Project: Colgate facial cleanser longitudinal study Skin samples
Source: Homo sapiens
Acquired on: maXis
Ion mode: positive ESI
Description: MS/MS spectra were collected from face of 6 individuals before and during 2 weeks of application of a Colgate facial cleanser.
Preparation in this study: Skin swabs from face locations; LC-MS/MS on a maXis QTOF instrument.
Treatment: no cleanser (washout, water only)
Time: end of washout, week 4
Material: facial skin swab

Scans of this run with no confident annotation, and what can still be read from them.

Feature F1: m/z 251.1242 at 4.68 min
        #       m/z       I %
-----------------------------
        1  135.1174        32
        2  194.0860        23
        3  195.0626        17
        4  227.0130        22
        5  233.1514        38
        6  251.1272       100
Mass differences fit C4H8 to 195.0626. Peaks explained: 195.0626 C8H12NaO4+, 135.1174 C10H15+. Tentative composition C12H20NaO4+.

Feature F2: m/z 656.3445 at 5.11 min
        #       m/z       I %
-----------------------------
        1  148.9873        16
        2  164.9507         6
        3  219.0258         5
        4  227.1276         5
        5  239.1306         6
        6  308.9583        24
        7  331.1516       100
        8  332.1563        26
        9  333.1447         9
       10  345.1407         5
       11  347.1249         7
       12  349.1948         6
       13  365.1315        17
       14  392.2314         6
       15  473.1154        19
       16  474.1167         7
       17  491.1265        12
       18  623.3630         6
Tentative composition C28H59NNaO10S2+. Another ion of the same compound would help confirm this.

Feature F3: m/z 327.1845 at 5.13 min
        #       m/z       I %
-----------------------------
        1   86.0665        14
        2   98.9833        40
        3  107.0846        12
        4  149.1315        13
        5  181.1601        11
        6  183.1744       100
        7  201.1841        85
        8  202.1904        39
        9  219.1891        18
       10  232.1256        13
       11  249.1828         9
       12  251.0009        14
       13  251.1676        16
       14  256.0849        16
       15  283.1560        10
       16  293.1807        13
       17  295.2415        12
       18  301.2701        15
Tentative composition C14H31O6S+. Another ion of the same compound would help confirm this.

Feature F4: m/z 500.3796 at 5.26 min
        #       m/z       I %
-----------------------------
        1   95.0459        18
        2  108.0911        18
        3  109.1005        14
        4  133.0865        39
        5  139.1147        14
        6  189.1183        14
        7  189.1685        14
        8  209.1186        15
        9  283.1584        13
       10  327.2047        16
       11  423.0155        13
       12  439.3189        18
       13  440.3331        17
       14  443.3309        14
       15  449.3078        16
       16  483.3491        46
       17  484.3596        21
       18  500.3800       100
Tentative composition C24H54NO9+. Another ion of the same compound would help confirm this.

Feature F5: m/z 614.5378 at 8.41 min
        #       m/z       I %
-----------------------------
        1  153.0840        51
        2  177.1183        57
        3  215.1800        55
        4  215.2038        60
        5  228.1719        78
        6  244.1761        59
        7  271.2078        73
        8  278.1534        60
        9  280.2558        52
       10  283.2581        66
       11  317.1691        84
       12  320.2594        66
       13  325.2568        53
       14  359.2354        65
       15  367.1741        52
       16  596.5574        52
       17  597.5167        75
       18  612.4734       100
Tentative composition C36H72NO6+. A better scan would help confirm this. Much of the strong signal is not assigned to this ion.

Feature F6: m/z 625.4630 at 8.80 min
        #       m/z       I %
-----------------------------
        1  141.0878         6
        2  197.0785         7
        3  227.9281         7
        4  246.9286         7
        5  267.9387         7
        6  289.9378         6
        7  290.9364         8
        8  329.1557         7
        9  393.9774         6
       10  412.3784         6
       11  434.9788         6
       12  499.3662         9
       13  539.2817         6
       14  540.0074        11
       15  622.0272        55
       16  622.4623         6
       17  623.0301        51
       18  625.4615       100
No confident match or formula.

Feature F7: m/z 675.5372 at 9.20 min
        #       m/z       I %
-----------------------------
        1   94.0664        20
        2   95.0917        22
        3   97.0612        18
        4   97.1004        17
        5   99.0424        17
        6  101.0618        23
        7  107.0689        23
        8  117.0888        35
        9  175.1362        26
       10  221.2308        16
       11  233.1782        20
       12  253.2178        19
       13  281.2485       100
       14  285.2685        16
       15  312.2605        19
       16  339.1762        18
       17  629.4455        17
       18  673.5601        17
Low-mass fragments fit 107.0689 C4H11O3+, 97.1004 C7H13+.
